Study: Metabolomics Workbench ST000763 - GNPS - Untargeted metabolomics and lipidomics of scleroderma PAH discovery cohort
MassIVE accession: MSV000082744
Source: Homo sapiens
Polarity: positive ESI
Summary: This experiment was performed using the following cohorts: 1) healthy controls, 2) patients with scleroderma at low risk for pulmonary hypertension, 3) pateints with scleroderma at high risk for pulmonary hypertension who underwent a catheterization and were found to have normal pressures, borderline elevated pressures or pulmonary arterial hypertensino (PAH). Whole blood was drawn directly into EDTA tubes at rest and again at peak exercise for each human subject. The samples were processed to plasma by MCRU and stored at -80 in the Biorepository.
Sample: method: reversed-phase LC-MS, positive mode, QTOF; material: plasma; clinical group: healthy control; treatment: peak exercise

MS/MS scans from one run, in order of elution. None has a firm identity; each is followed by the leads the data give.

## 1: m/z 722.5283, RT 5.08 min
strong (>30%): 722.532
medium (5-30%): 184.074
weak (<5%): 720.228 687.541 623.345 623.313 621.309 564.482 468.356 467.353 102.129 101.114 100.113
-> Ion C38H77NO9P+, likely [M+H]+ of C38H76NO9P; structure open. Confidence 0.72.
Annotated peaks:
- 100.113 C6H14N+
- 102.129 C6H16N+
- 184.074 C5H15NO4P+
- 467.353 C24H52O6P+
- 722.532 precursor

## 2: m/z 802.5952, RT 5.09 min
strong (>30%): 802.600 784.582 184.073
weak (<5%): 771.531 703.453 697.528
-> Tentative composition C44H85NO9P+. This scan alone may not settle the call.

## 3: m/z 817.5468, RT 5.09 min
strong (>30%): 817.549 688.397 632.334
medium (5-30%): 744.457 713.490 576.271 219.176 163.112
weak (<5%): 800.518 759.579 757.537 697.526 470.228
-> Tentative composition C48H73N4O7+. This scan alone may not settle the call. Confidence 0.67.
Annotated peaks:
- 163.112 C11H15O+
- 219.176 C15H23O+
- 470.228 C25H32N3O6+
- 576.271 C32H38N3O7+
- 632.334 C36H46N3O7+
- 688.397 C40H54N3O7+
- 697.526 C41H69N4O5+
- 744.457 C44H62N3O7+ loss of C4H11N
- 817.549 precursor

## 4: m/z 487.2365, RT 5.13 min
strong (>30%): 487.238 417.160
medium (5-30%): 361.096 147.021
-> Ion C24H41O6P2+, likely [M+H]+ of C24H40O6P2; structure open. Confidence 0.78.
Annotated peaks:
- 147.021 C5H8O3P+
- 361.096 C15H23O6P2+
- 417.160 C19H31O6P2+ loss of C5H10
- 487.238 precursor
Candidates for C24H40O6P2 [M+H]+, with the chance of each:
- CC(C)(C)COP1OCC2(CO1)COP(Oc1ccc(C(C)(C)C)cc1C(C)(C)C)OC2 (in silico) 0.20
- something else 0.80

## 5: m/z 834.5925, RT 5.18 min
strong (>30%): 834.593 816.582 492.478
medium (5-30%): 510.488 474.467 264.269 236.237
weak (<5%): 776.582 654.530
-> Tentatively the lipid Hex2Cer 32:1;O2 (C44H83NO13, [M+H]+). Confidence 0.57.
Annotated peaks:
- 236.237 C16H30N+
- 264.269 C18H34N+
- 474.467 C32H60NO+
- 492.478 C32H62NO2+
- 510.488 C32H64NO3+
- 654.530 C38H72NO7+
- 816.582 C44H82NO12+ loss of H2O
- 834.593 precursor

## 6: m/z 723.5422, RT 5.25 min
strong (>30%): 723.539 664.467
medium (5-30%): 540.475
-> Tentatively the lipid SM 34:2;O2 (C39H77N2O6P, [M+Na]+). Confidence 0.55.
Annotated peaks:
- 540.475 C34H63NNaO2+
- 664.467 C36H68NNaO6P+ loss of C3H9N
- 723.539 precursor

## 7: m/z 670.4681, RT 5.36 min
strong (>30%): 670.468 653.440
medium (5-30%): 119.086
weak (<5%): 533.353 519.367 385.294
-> Ion C40H64NO7+, likely [M+NH4]+ of C40H60O7; structure open. Confidence 0.79.
Annotated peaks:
- 119.086 C9H11+
- 519.367 C31H51O6+
- 653.440 C40H61O7+ loss of NH3
- 670.468 precursor
Candidates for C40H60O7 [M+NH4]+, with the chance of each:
- CCCCCCCCCCCCCCCCCC(=O)OCC(O)C1OC(c2ccc(C)cc2)OC2COC(c3ccc(C)cc3)OC21 0.30
- CCCCCCCCCCCCCCCCCC(=O)OCC(O)C1OC(c2ccc(C)c(C)c2)OC2COC(c3ccccc3)OC21 (in silico) 0.03
- CCCCCCCCCCCCCCCC(=O)OCC(O)C1OC(c2ccc(CC)cc2)OC2COC(c3ccc(CC)cc3)OC21 (in silico) 0.03
- something else 0.64

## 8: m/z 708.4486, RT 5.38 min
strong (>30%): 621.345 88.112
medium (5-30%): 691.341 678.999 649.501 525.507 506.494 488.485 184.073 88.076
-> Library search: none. Formula: undetermined. By mass alone: 88.112 C5H14N+, 88.076 C4H10NO+.

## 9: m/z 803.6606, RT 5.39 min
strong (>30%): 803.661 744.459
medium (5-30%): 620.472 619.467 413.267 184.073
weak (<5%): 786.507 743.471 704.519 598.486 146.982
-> Tentative composition C45H92N2O7P+. This scan alone may not settle the call.

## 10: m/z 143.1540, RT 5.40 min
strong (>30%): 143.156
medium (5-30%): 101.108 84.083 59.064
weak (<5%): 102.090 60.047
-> Ion C8H19N2+, likely [M+H]+ of C8H18N2; structure open.

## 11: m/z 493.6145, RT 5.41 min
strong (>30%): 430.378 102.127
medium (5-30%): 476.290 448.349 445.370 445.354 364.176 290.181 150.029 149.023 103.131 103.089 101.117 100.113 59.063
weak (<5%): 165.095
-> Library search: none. Formula: undetermined. By mass alone: 102.127 C6H16N+, 100.113 C6H14N+.

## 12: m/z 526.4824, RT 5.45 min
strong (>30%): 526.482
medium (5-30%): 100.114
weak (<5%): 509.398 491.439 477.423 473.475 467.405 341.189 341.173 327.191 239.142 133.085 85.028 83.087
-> Composition C32H64NO4+; not identified further. This scan alone may not settle the call.

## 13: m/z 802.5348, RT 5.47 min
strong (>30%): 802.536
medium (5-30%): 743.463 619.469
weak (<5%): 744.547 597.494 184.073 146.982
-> Probably PC 36:5, C44H78NO8P, as [M+Na]+. Confidence 0.86.
Annotated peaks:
- 146.982 C2H5NaO4P+
- 743.463 C41H69NaO8P+ loss of C3H9N
- 802.536 precursor

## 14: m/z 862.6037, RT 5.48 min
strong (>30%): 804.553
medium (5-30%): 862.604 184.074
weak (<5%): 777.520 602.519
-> Tentative composition C46H86NO13+. The selected precursor is its M+2 isotope peak. Confidence 0.50.

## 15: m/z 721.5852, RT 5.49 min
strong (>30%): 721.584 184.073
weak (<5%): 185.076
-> Ion C39H82N2O7P+, likely [M+H]+ of C39H81N2O7P; structure open. Confidence 0.74.
Annotated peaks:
- 184.073 C5H15NO4P+
- 721.584 precursor

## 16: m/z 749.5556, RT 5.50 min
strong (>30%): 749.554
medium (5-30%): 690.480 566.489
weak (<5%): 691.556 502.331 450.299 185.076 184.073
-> Composition C41H79N2NaO6P+; not identified further.

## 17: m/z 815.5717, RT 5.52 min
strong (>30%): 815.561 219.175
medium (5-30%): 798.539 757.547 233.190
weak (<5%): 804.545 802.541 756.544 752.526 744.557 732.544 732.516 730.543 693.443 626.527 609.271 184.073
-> Tentative composition C49H75N4O6+. Confidence 0.59.
Annotated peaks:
- 184.073 C7H10N3O3+
- 219.175 C15H23O+
- 233.190 C16H25O+
- 798.539 C49H72N3O6+ loss of NH3
- 815.561 precursor

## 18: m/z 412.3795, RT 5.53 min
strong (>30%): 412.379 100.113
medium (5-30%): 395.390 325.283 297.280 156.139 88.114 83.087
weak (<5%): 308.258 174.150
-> Ion C25H50NO3+, likely [M+H]+ of C25H49NO3; structure open. This scan alone may not settle the call. Confidence 0.78.
Annotated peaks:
- 100.113 C6H14N+
- 156.139 C9H18NO+
- 297.280 C19H37O2+
- 412.379 precursor
Candidates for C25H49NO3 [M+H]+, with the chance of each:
- 2-(octadecanoylamino)heptanoic acid, CCCCCCCCCCCCCCCCCC(=O)NC(CCCCC)C(=O)O 0.37
- something else 0.63

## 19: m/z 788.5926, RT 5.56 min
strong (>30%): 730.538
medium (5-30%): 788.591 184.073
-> Tentative composition C42H83N3O8P+. Confidence 0.58.
Annotated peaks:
- 184.073 C5H15NO4P+
- 730.538 C40H77NO8P+ loss of C2H6N2
- 788.591 precursor
Candidates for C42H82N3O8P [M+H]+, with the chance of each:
- CCCCCCCCCCCCCCCC(=O)OCC(COP(=O)([O-])OCC[N+](C)(C)C)OC(=O)CCCCCCCCCCCCC1(CCCC)N=N1 0.14
- CCCCCCCCCCCCCCCCCC(=O)OCC(COP(=O)([O-])OCC[N+](C)(C)C)OC(=O)CCCCCCCCCCC1(CCCC)N=N1 0.05
- CCCCCCCCCCCCCCCCCC(=O)OCC(COP(=O)([O-])OCC[N+](C)(C)C)OC(=O)CCCCC1(CCCCCCCCCC)N=N1 0.03
- something else 0.78

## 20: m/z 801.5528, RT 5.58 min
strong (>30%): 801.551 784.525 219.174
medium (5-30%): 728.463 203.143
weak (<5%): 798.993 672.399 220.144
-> Tentatively Irganox 3114, CC(C)(C)c1cc(Cn2c(=O)n(Cc3cc(C(C)(C)C)c(O)c(C(C)(C)C)c3)c(=O)n(Cc3cc(C(C)(C)C)c(O)c(C(C)(C)C)c3)c2=O)cc(C(C)(C)C)c1O (C48H69N3O6, [M+NH4]+). Class: Benzene and substituted derivatives. Confidence 0.66.
Annotated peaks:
- 203.143 C14H19O+
- 219.174 C15H23O+
- 220.144 C12H18N3O+
- 728.463 C44H62N3O6+ loss of C4H11N
- 784.525 C48H70N3O6+ loss of NH3
- 801.551 precursor
Candidates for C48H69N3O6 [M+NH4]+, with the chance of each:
- Irganox 3114, CC(C)(C)c1cc(Cn2c(=O)n(Cc3cc(C(C)(C)C)c(O)c(C(C)(C)C)c3)c(=O)n(Cc3cc(C(C)(C)C)c(O)c(C(C)(C)C)c3)c2=O)cc(C(C)(C)C)c1O 0.66
- something else 0.34

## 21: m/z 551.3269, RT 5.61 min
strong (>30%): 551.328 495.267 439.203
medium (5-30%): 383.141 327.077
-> Tentatively bis(2,4-ditert-butylphenyl) phenyl phosphate, CC(C)(C)c1ccc(OP(=O)(Oc2ccccc2)Oc2ccc(C(C)(C)C)cc2C(C)(C)C)c(C(C)(C)C)c1 (C34H47O4P, [M+H]+). Class: Organic phosphoric acids and derivatives. Confidence 0.55.
Annotated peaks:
- 327.077 C18H16O4P+
- 383.141 C22H24O4P+
- 439.203 C26H32O4P+
- 495.267 C30H40O4P+ loss of C4H8
- 551.328 precursor
Candidates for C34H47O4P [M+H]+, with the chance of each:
- bis(2,4-ditert-butylphenyl) phenyl phosphate, CC(C)(C)c1ccc(OP(=O)(Oc2ccccc2)Oc2ccc(C(C)(C)C)cc2C(C)(C)C)c(C(C)(C)C)c1 0.55
- something else 0.45

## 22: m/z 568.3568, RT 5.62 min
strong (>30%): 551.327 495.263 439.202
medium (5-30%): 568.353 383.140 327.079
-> Ion C34H51NO4P+, likely [M+NH4]+ of C34H47O4P; structure open. Confidence 0.90.
Annotated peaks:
- 327.079 C18H16O4P+
- 383.140 C22H24O4P+
- 439.202 C26H32O4P+
- 551.327 C34H48O4P+ loss of NH3
- 568.353 precursor
Candidates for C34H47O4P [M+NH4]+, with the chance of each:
- bis(2,4-ditert-butylphenyl) phenyl phosphate, CC(C)(C)c1ccc(OP(=O)(Oc2ccccc2)Oc2ccc(C(C)(C)C)cc2C(C)(C)C)c(C(C)(C)C)c1 0.22
- CC(C)(C)c1ccc(OP(=O)(Oc2ccc(C(C)(C)C)cc2)Oc2ccc(C(C)(C)C)cc2C(C)(C)C)cc1 (in silico) 0.12
- something else 0.66

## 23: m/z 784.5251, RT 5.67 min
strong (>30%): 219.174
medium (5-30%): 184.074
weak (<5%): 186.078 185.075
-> Tentatively Irganox 3114, CC(C)(C)c1cc(Cn2c(=O)n(Cc3cc(C(C)(C)C)c(O)c(C(C)(C)C)c3)c(=O)n(Cc3cc(C(C)(C)C)c(O)c(C(C)(C)C)c3)c2=O)cc(C(C)(C)C)c1O (C48H69N3O6, [M+H]+). Class: Benzene and substituted derivatives. Confidence 0.60.
Annotated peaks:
- 184.074 C9H12O4+•
- 219.174 C15H23O+
Candidates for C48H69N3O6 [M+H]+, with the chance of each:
- Irganox 3114, CC(C)(C)c1cc(Cn2c(=O)n(Cc3cc(C(C)(C)C)c(O)c(C(C)(C)C)c3)c(=O)n(Cc3cc(C(C)(C)C)c(O)c(C(C)(C)C)c3)c2=O)cc(C(C)(C)C)c1O 0.60
- CC(C)(C)c1cc(Cn2c(=O)n(Cc3cc(C(C)(C)C)c(O)c(C(C)(C)C)c3)c(=O)n(Cc3ccc(C(C)(C)C)c(O)c3C(C)(C)C)c2=O)cc(C(C)(C)C)c1O 0.03
- something else 0.37

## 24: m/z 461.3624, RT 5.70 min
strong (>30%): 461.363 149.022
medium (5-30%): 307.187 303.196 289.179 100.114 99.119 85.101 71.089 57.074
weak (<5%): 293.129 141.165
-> Composition C29H49O4+; not identified further.

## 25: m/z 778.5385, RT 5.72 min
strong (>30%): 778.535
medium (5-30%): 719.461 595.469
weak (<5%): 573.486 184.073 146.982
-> Tentative composition C42H78NNaO8P+. Confidence 0.51.
Annotated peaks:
- 146.982 C2H5NaO4P+
- 719.461 C39H69NaO8P+ loss of C3H9N
- 778.535 precursor
